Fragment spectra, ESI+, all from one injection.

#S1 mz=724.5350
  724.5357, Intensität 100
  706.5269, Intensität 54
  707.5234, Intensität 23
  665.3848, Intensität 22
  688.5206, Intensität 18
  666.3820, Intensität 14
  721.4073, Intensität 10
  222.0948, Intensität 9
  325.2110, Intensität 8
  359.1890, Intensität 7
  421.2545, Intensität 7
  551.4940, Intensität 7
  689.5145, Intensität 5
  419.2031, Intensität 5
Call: Tentative composition C41H74NO9+. Retention time: 7.7 min.

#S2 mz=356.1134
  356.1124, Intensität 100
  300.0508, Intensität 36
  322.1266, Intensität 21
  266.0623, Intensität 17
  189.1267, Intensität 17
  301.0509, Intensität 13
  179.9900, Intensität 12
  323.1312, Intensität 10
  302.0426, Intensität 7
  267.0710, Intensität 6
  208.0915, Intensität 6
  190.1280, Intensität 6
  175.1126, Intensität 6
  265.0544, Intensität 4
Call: C20H22NOS2+; most likely C20H21NOS2 as [M+H]+. No structure assigned. Confidence 0.84. Retention time: 7.7 min.
Peaks: 189.1267 C13H17O+ | 208.0915 C12H16OS+• | 265.0544 C16H11NOS+• | 266.0623 C16H12NOS+ (loss of C4H10S) | 267.0710 C16H13NOS+• | 300.0508 C16H14NOS2+ (loss of C4H8) | 322.1266 C20H20NOS+ (loss of H2S) | 356.1124 C20H22NOS2+ (precursor)

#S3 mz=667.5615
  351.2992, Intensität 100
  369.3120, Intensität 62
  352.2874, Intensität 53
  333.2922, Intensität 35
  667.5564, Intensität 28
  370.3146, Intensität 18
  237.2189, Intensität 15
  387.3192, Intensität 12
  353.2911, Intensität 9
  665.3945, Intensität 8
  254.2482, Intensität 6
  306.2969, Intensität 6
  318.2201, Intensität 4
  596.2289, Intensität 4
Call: Tentative composition C39H75N2O6+. Confidence 0.71. Retention time: 7.7 min.
Peaks: 254.2482 C16H32NO+ | 318.2201 C23H28N+ | 351.2992 C21H39N2O2+ | 352.2874 C24H36N2+• | 369.3120 C21H41N2O3+ | 667.5564 C39H75N2O6+ (precursor)

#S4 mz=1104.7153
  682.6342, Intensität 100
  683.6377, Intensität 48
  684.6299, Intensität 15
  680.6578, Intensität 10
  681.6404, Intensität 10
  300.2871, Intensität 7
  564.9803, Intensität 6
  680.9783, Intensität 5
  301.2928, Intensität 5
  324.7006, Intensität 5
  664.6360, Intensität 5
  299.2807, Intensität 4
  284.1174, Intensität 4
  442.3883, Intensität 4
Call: C54H107NO19P+; most likely C54H106NO19P as [M+H]+. No structure assigned. Confidence 0.75. Retention time: 7.8 min.
Possible structures for C54H106NO19P [M+H]+ (probability): MIPC-D (C24), CCCCCCCCCCCCCCCCCCCCCC(O)C(O)C(=O)NC(COP(=O)(O)OC1C(O)C(O)C(O)C(O)C1OC1OC(CO)C(O)C(O)C1O)C(O)C(O)CCCCCCCCCCCCCC 0.38 | other 0.62
Peaks: 442.3883 C26H52NO4+ | 681.6404 C43H85O5+ | 682.6342 C42H84NO5+

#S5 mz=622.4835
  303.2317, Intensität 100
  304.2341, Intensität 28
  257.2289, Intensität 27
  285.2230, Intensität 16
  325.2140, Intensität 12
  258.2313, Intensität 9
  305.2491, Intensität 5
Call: Composition C40H64NO4+; not identified further. This scan alone may not settle the call. Confidence 0.92. Retention time: 7.8 min.
Peaks: 303.2317 C20H31O2+

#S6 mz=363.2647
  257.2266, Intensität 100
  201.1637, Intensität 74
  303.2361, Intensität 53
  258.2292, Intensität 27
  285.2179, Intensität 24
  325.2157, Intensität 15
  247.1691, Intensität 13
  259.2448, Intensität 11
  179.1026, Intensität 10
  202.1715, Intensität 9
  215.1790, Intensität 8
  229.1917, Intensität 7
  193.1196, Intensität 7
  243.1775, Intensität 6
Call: Tentative composition C21H35N2O3+. This scan alone may not settle the call. Confidence 0.78. Retention time: 7.8 min.
Peaks: 201.1637 C15H21+ | 215.1790 C16H23+ | 229.1917 C12H25N2O2+ | 247.1691 C16H23O2+ | 257.2266 C19H29+ | 285.2179 C15H29N2O3+ (loss of C6H6)

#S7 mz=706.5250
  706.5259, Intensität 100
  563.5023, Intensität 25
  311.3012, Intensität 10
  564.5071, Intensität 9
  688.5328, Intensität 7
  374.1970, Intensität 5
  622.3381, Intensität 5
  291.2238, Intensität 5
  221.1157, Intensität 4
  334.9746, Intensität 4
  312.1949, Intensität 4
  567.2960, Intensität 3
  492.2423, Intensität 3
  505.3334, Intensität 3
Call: Tentative composition C41H72NO8+. This scan alone may not settle the call. Retention time: 7.9 min.

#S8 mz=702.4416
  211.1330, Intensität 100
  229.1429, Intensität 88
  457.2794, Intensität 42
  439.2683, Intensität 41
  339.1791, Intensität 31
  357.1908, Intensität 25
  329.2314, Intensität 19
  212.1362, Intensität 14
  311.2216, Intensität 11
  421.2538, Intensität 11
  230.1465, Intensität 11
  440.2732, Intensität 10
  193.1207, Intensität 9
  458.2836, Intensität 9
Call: C36H64NO12+; most likely C36H60O12 as [M+NH4]+. No structure assigned. Confidence 0.87. Retention time: 7.9 min.
Peaks: 211.1330 C12H19O3+ | 229.1429 C12H21O4+ | 311.2216 C18H31O4+ | 329.2314 C18H33O5+ | 339.1791 C18H27O6+ | 357.1908 C18H29O7+ | 439.2683 C24H39O7+ | 457.2794 C24H41O8+

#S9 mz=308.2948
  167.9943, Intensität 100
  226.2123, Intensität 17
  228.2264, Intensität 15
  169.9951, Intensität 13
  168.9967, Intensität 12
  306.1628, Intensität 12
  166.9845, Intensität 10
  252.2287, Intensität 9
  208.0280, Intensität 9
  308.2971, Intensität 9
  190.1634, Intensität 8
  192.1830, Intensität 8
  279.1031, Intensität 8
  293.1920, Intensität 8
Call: Tentative composition C20H38NO+. This scan alone may not settle the call. Much of the strong signal is not assigned to this ion. Retention time: 8.0 min.

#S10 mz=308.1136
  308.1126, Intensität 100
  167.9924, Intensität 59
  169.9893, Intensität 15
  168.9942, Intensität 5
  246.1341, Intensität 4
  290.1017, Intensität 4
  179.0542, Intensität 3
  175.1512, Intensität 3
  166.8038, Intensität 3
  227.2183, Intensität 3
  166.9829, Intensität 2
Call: Likely metal adduct ion. Confidence 0.52. Retention time: 8.0 min.

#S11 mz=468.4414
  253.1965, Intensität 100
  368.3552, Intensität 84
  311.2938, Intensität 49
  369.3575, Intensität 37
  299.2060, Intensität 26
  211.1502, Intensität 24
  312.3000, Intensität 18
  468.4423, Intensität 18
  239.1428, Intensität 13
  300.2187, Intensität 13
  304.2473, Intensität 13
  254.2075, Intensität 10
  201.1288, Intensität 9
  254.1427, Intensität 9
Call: Tentative composition C29H58NO3+. Retention time: 8.1 min.

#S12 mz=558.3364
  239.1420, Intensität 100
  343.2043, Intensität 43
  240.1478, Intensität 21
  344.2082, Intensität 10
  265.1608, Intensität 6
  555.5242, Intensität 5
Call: Tentative composition C39H44NO2+. Confidence 0.62. Retention time: 8.1 min.
Peaks: 239.1420 C17H19O+ | 343.2043 C25H27O+

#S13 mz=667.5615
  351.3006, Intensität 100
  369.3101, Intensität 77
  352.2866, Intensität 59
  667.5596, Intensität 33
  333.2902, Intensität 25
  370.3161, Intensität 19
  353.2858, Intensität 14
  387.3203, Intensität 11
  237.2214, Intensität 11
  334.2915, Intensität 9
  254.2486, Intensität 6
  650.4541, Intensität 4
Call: C39H75N2O6+; most likely C39H74N2O6 as [M+H]+. No structure assigned. Confidence 0.71. Retention time: 8.1 min.
Peaks: 237.2214 C16H29O+ | 254.2486 C16H32NO+ | 333.2902 C21H37N2O+ | 351.3006 C21H39N2O2+ | 352.2866 C24H36N2+• | 369.3101 C21H41N2O3+ | 387.3203 C21H43N2O4+ | 667.5596 C39H75N2O6+ (precursor)

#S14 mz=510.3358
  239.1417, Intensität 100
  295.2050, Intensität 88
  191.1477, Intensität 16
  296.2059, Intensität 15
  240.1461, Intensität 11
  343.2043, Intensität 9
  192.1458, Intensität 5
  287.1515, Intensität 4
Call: C35H44NO2+; most likely C35H40O2 as [M+NH4]+. No structure assigned. This scan alone may not settle the call. Confidence 0.79. Retention time: 8.1 min.
Peaks: 239.1417 C17H19O+ | 295.2050 C21H27O+ | 343.2043 C25H27O+

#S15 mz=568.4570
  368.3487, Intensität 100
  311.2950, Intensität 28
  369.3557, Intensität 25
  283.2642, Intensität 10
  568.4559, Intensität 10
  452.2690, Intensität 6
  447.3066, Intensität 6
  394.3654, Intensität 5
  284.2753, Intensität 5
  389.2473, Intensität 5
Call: Tentative composition C33H62NO6+. This scan alone may not settle the call. Retention time: 8.1 min.

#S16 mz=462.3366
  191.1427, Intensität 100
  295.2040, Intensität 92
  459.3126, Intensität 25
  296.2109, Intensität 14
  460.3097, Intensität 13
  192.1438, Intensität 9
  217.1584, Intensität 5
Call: C31H44NO2+; most likely C31H40O2 as [M+NH4]+. No structure assigned. Confidence 0.80. Retention time: 8.2 min.
Peaks: 191.1427 C13H19O+ | 217.1584 C15H21O+ | 295.2040 C21H27O+

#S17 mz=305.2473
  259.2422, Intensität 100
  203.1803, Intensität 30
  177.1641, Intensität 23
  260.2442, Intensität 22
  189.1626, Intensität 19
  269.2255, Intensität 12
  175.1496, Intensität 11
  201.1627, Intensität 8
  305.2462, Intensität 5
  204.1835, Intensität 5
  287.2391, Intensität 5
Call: C20H33O2+; most likely C20H32O2 as [M+H]+. No structure assigned. This scan alone may not settle the call. Confidence 0.71. Retention time: 8.2 min.
Possible structures for C20H32O2 [M+H]+ (probability): 8(14)-Abietenic acid, CC(C)C1C=C2CCC3C(C)(C(=O)O)CCCC3(C)C2CC1 0.16 | CCC1(C)C=C2CCC3C(C)(C(=O)O)CCCC3(C)C2CC1 0.04 | 8-Abietenic acid, CC(C)C1CCC2=C(CCC3C(C)(C(=O)O)CCCC23C)C1 0.04 | other 0.76
Peaks: 177.1641 C13H21+ | 189.1626 C14H21+ | 201.1627 C15H21+ | 259.2422 C19H31+ (loss of CH2O2) | 269.2255 C20H29+ (loss of 2 H2O) | 305.2462 C20H33O2+ (precursor)

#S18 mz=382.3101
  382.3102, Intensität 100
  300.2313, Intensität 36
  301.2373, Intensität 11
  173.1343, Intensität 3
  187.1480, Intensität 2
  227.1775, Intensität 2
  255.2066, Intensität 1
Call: Tentative composition C26H40NO+. This scan alone may not settle the call. Confidence 0.72. Retention time: 8.2 min.
Possible structures for C26H39NO [M+H]+ (probability): C=C1CC23CCC4C(C)(C(=O)NC5CCCCC5)CCCC4(C)C2=CCC1C3 0.12 | other 0.88
Peaks: 187.1480 C14H19+ | 300.2313 C20H30NO+ (loss of C6H10) | 382.3102 C26H40NO+ (precursor)

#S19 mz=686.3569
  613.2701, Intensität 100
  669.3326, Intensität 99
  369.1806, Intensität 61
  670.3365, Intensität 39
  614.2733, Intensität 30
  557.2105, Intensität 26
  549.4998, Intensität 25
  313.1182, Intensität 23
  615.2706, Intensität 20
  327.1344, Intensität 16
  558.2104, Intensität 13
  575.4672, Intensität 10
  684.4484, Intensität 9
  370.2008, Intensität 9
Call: Tentative composition C34H58NO9P2+. This scan alone may not settle the call. Confidence 0.78. Retention time: 8.3 min.
Peaks: 313.1182 C15H22O5P+ | 327.1344 C16H24O5P+ | 369.1806 C19H30O5P+ | 370.2008 C22H28NO4+ | 613.2701 C30H47O9P2+ (loss of C4H11N) | 615.2706 C29H47NO9P2+• | 669.3326 C34H55O9P2+ (loss of NH3)

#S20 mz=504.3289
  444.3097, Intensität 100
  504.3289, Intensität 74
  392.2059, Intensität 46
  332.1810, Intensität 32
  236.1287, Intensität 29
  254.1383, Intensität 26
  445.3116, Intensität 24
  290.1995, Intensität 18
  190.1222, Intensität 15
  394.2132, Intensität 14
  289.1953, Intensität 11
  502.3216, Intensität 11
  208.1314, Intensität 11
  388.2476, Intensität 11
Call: Tentative composition C27H47NNaO6+. Confidence 0.61. Retention time: 8.4 min.
Peaks: 190.1222 C12H16NO+ | 208.1314 C10H19NNaO2+ | 236.1287 C13H18NO3+ | 254.1383 C13H20NO4+ | 392.2059 C19H31NNaO6+

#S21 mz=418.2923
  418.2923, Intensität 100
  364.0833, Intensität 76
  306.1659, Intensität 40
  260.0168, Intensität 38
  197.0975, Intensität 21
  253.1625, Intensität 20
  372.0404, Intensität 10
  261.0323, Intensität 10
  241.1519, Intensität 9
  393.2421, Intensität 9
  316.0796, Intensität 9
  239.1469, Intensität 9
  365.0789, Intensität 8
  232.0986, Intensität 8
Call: Tentative composition C25H40NO4+. This scan alone may not settle the call. Much of the strong signal is not assigned to this ion. Retention time: 8.4 min.

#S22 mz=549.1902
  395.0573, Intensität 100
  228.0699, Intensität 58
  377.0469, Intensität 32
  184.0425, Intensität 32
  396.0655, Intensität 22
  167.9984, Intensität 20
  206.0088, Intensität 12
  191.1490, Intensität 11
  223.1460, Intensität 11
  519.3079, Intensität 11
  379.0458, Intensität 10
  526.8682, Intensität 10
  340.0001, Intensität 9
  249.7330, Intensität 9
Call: Tentative composition C27H37N2O4S3+. Retention time: 8.4 min.

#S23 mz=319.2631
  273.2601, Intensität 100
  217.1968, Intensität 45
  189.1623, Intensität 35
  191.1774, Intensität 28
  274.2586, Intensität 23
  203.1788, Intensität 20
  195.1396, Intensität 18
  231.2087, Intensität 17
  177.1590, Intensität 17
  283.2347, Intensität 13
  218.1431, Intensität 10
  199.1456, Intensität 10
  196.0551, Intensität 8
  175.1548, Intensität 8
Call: Composition C21H35O2+; not identified further. Retention time: 8.4 min.

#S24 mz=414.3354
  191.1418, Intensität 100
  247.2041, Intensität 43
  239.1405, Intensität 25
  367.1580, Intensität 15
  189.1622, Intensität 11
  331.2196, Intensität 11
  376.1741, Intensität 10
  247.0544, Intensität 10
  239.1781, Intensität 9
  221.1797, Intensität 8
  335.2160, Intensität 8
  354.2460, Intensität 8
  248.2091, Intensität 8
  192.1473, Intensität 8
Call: Tentative composition C27H44NO2+. Retention time: 8.5 min.

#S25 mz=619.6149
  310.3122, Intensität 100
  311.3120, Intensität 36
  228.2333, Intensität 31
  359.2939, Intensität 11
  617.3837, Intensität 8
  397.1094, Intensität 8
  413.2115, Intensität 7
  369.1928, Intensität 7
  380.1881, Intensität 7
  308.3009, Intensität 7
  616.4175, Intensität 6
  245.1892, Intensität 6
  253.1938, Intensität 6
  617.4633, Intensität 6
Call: Tentative composition C40H79N2O2+. This scan alone may not settle the call. Retention time: 8.5 min.

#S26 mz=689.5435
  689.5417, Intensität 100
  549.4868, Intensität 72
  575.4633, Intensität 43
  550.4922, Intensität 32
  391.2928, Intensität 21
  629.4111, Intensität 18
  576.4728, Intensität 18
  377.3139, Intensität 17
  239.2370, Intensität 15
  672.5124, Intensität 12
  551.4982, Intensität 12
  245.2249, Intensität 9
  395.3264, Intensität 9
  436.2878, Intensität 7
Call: Tentative composition C39H74N2NaO6+. Another ion of the same compound would help confirm this. Confidence 0.69. Retention time: 8.5 min.
Peaks: 239.2370 C16H31O+ | 377.3139 C21H42N2NaO2+ | 391.2928 C21H40N2NaO3+ | 575.4633 C34H64NaO5+ | 689.5417 C39H74N2NaO6+ (precursor)

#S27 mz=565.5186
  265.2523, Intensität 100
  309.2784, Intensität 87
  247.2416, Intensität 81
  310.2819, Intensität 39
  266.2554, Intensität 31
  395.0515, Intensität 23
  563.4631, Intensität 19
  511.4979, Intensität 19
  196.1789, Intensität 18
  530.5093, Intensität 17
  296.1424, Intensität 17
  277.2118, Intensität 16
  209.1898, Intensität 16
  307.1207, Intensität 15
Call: Composition C36H69O4+; not identified further. Retention time: 8.6 min.

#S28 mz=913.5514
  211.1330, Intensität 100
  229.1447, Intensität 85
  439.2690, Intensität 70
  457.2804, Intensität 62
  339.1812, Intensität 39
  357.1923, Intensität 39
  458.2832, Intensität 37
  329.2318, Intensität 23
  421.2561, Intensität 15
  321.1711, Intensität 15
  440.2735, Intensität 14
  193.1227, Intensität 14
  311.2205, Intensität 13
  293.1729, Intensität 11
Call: Tentative composition C48H81O16+. Confidence 0.75. Retention time: 8.7 min.
Peaks: 193.1227 C12H17O2+ | 211.1330 C12H19O3+ | 311.2205 C18H31O4+ | 329.2318 C18H33O5+ | 339.1812 C18H27O6+ | 421.2561 C24H37O6+ | 439.2690 C24H39O7+ | 457.2804 C24H41O8+ | 458.2832 C31H38O3+•

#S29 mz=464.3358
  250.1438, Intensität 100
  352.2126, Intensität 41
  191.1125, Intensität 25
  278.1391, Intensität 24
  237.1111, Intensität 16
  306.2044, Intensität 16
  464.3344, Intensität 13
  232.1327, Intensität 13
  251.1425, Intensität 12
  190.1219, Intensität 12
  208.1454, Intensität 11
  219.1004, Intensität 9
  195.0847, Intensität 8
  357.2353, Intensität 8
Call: Tentative composition C27H46NO5+. This scan alone may not settle the call. Confidence 0.80. Retention time: 8.7 min.
Peaks: 190.1219 C12H16NO+ | 208.1454 C13H20O2+• | 219.1004 C13H15O3+ | 232.1327 C14H18NO2+ | 237.1111 C13H17O4+ | 250.1438 C14H20NO3+ | 251.1425 C18H19O+ | 278.1391 C15H20NO4+ | 352.2126 C19H30NO5+ | 464.3344 C27H46NO5+ (precursor)

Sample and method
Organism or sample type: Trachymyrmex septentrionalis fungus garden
MS platform: maXis
Study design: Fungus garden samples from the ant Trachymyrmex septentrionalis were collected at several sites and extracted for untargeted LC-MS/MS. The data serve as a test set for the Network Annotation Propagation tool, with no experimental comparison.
Extract: dichloromethane/methanol
Method: C18 reversed phase, ESI, maXis Q-TOF
Material: fungus garden
Project: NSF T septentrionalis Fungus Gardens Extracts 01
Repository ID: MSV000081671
